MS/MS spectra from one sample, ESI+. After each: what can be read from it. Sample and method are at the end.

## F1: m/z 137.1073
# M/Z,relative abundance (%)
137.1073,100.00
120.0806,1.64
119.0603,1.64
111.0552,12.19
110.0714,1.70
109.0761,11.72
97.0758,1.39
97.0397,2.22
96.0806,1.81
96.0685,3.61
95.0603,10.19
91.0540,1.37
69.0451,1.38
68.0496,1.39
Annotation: Ion formula C8H13N2+; adduct and structure open. Eluted at 2.7 min.
Peak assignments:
- 137.1073: precursor
- 120.0806: C8H10N+
- 109.0761: C6H9N2+
- 97.0758: C5H9N2+
- 96.0806: C6H10N+
- 95.0603: C5H7N2+
- 91.0540: C7H7+
- 69.0451: C3H5N2+
- 68.0496: C4H6N+
Chance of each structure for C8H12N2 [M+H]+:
- 0.19 2,3,5,6-Tetramethylpyrazine, Cc1nc(C)c(C)nc1C
- 0.04 2-ethyl-3,5-dimethylpyrazine, CCc1ncc(C)nc1C
- 0.77 none of these

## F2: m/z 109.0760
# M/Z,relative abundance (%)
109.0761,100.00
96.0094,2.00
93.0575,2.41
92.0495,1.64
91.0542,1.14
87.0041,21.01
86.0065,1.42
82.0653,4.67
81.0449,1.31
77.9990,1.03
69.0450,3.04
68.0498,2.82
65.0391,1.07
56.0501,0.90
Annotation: Likely formula C6H8N2 ([M+H]+, ion C6H9N2+). Eluted at 2.7 min.

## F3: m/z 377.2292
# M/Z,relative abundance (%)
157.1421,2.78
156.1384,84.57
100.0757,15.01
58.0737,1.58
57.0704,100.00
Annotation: No confident formula. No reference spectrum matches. Eluted at 2.8 min.

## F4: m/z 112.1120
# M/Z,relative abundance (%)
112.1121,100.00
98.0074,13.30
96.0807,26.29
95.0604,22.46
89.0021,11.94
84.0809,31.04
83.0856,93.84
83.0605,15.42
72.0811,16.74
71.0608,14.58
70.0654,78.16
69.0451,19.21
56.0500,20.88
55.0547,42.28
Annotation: Likely formula C7H13N ([M+H]+, ion C7H14N+). Eluted at 2.8 min.
Peak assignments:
- 112.1121: precursor
- 96.0807: C6H10N+
- 84.0809: C5H10N+
- 83.0856: C6H11+
- 72.0811: C4H10N+
- 70.0654: C4H8N+
- 56.0500: C3H6N+
- 55.0547: C4H7+

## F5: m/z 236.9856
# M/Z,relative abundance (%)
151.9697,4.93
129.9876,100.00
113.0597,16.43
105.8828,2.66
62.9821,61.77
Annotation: Likely inorganic or metal-containing ion. Eluted at 2.8 min.

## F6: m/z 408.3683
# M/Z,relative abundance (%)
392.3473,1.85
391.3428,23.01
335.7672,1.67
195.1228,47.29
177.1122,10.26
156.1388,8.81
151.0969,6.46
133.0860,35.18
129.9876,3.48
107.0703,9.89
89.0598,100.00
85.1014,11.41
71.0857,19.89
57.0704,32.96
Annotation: [M+NH4]+ of C22H46O5; a weak lead is 2-[2-[2-(2-tetradecoxyethoxy)ethoxy]ethoxy]ethanol, CCCCCCCCCCCCCCOCCOCCOCCOCCO or something close to it. Likely class: Organooxygen compounds. Eluted at 2.8 min.
Peak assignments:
- 391.3428: C22H47O5+
- 195.1228: C8H19O5+
- 156.1388: C9H18NO+
- 151.0969: C6H15O4+
- 107.0703: C4H11O3+
- 85.1014: C6H13+
- 71.0857: C5H11+
- 57.0704: C4H9+
Chance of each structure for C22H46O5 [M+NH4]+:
- 0.69 2-[2-[2-(2-tetradecoxyethoxy)ethoxy]ethoxy]ethanol, CCCCCCCCCCCCCCOCCOCCOCCOCCO
- 0.31 none of these

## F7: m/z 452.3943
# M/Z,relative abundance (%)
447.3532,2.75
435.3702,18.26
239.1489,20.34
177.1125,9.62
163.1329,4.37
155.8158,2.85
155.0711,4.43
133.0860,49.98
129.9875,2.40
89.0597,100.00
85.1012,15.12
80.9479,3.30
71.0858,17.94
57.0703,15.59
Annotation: [M+NH4]+ of C24H50O6; a weak lead is CCCCCCCCCCCCCCOCCOCCOCCOCCOCCO or something close to it. Eluted at 2.8 min.
Peak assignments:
- 435.3702: C24H51O6+
- 239.1489: C10H23O6+
- 163.1329: C8H19O3+
- 155.0711: C8H11O3+
- 85.1012: C6H13+
- 71.0858: C5H11+
- 57.0703: C4H9+
Chance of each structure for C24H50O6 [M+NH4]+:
- 0.42 CCCCCCCCCCCCCCOCCOCCOCCOCCOCCO
- 0.58 none of these

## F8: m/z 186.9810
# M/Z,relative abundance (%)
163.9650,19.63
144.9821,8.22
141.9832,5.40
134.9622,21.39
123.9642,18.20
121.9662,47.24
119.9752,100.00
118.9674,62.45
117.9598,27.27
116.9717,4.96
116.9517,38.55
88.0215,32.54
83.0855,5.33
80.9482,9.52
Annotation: Likely inorganic or metal-containing ion. Eluted at 2.8 min.

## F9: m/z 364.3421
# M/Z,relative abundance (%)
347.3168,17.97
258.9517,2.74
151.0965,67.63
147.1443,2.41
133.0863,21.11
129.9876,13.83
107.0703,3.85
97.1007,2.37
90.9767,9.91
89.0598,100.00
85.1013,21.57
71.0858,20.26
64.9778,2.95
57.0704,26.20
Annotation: [M+NH4]+ of C20H42O4; a weak lead is 2-[2-(2-tetradecoxyethoxy)ethoxy]ethanol, CCCCCCCCCCCCCCOCCOCCOCCO or something close to it. Eluted at 2.8 min.
Peak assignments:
- 347.3168: C20H43O4+
- 151.0965: C6H15O4+
- 85.1013: C6H13+
- 71.0858: C5H11+
- 57.0704: C4H9+
Chance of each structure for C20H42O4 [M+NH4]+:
- 0.58 2-[2-(2-tetradecoxyethoxy)ethoxy]ethanol, CCCCCCCCCCCCCCOCCOCCOCCO
- 0.42 none of these

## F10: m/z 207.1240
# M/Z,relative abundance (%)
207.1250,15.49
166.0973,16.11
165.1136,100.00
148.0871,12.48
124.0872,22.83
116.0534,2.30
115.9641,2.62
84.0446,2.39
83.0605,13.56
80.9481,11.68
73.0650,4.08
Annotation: Likely formula C10H14N4O ([M+H]+, ion C10H15N4O+). Eluted at 2.8 min.
Peak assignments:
- 207.1250: precursor
- 166.0973: C8H12N3O+
- 165.1136: C8H13N4+
- 148.0871: C8H10N3+
- 124.0872: C6H10N3+
- 83.0605: C4H7N2+
- 73.0650: C4H9O+

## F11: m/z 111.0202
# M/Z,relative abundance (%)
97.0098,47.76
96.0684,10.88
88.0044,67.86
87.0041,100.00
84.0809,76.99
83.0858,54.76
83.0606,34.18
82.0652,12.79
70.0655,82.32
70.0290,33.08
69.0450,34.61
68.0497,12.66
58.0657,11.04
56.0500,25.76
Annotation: No confident formula. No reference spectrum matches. Eluted at 2.8 min.

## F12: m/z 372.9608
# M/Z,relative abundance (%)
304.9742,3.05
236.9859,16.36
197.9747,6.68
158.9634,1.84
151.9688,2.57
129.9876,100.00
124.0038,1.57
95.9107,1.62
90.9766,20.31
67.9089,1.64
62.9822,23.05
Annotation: Likely inorganic or metal-containing ion. Eluted at 2.8 min.

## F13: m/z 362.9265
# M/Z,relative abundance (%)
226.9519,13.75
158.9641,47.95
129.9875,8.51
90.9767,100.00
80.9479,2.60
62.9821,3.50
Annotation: Probably not a sample metabolite as such: salt cluster ion, C5H5O10Na6+. Eluted at 2.8 min.

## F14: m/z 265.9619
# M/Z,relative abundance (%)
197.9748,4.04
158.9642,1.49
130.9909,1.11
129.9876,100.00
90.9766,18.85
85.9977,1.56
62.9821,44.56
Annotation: Likely inorganic or metal-containing ion. Eluted at 2.9 min.

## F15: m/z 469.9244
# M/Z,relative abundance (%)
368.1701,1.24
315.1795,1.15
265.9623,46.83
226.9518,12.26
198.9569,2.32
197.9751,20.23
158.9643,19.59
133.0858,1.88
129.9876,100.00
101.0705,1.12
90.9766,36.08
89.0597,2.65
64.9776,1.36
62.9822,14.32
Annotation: Likely inorganic or metal-containing ion. Eluted at 2.9 min.

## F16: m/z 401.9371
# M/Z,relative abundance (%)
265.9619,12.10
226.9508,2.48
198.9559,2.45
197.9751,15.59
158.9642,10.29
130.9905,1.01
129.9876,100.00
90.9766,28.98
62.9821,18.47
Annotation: Likely inorganic or metal-containing ion. Eluted at 2.9 min.

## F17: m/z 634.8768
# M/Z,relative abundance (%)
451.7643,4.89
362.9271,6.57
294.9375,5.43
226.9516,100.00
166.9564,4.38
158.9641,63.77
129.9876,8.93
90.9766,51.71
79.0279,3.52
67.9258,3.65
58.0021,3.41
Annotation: Likely inorganic or metal-containing ion. Eluted at 2.9 min.

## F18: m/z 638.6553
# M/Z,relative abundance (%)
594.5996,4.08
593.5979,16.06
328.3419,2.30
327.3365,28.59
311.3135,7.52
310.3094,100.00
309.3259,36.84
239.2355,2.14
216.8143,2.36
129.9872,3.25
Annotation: Neutral losses: C2H7N to 593.5979. Tentative formulas, best first: C40H84N3O2+ (74% of fragment height). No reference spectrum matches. Eluted at 2.9 min.

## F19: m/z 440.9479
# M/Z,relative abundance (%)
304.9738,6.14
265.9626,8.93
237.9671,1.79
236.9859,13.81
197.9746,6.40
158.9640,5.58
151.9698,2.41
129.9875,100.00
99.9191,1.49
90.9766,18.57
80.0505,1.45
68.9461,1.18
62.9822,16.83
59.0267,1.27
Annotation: Likely inorganic or metal-containing ion. Eluted at 2.9 min.

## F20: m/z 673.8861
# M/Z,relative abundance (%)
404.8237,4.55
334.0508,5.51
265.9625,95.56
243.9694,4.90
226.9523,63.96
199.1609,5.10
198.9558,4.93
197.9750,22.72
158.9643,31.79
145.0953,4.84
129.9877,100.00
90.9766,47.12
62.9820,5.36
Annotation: Likely inorganic or metal-containing ion. Eluted at 2.9 min.

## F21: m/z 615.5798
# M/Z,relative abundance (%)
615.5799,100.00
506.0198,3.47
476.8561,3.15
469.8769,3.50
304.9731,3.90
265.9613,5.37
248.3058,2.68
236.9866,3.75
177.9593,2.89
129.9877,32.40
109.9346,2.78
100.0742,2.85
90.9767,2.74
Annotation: Ion formula C38H76N2NaO2+; adduct and structure open. Another ion of the same compound would help confirm this. Eluted at 3.0 min.

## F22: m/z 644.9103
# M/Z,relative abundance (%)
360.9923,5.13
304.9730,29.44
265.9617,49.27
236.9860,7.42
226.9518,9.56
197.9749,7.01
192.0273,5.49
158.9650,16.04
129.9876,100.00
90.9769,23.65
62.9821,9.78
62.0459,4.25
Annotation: Likely inorganic or metal-containing ion. Eluted at 3.0 min.

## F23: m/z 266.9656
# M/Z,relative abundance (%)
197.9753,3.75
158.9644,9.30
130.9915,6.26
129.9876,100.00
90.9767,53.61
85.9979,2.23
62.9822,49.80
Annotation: Likely inorganic or metal-containing ion. Eluted at 3.0 min.

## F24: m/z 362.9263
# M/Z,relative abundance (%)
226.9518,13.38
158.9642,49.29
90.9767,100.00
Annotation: Probably not a sample metabolite as such: salt cluster ion, C5H5O10Na6+. Eluted at 3.1 min.

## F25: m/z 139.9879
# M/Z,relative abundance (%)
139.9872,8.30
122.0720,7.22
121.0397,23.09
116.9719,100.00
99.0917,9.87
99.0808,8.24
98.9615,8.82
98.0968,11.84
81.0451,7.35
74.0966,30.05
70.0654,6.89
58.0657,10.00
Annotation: No confident formula. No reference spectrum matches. Eluted at 3.1 min.

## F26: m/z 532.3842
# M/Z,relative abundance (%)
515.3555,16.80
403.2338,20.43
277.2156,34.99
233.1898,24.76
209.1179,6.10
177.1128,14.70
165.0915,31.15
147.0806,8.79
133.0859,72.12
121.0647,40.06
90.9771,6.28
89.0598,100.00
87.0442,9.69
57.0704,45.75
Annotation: Likely CC(C)(C)CC(C)(C)c1ccc(OCCOCCOCCOCCOCCOCCOCCO)cc1 (C28H50O8, [M+NH4]+). Likely class: Benzene and substituted derivatives. Eluted at 3.1 min.
Peak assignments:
- 515.3555: C28H51O8+
- 403.2338: C20H35O8+
- 277.2156: C18H29O2+
- 233.1898: C16H25O+
- 209.1179: C12H17O3+
- 165.0915: C10H13O2+
- 147.0806: C10H11O+
- 121.0647: C8H9O+
- 87.0442: C4H7O2+
- 57.0704: C4H9+
Chance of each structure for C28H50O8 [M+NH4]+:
- 0.77 CC(C)(C)CC(C)(C)c1ccc(OCCOCCOCCOCCOCCOCCOCCO)cc1
- 0.23 none of these

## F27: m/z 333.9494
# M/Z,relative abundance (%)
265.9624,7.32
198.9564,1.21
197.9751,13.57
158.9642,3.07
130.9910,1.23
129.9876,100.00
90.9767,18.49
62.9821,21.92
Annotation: Likely inorganic or metal-containing ion. Eluted at 3.2 min.

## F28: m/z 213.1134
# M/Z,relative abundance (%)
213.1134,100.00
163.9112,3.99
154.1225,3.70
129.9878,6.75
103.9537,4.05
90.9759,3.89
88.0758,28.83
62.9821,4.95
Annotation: Best ion formula, uncertain: C12H13N4+. Another ion of the same compound would help confirm this. Eluted at 3.2 min.

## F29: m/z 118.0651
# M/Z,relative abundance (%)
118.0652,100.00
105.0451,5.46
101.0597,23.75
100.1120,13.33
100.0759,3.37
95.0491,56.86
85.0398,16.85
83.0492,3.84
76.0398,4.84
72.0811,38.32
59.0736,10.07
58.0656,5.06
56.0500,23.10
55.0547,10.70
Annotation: Ion formula C8H8N+; adduct and structure open. Another ion of the same compound would help confirm this. Eluted at 3.2 min.

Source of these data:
MS platform: Q Exactive
Method: C18 RP UHPLC positive, Q Exactive
Run type: blank
Study: Neurogerm Core buffer-stored samples.
Tags: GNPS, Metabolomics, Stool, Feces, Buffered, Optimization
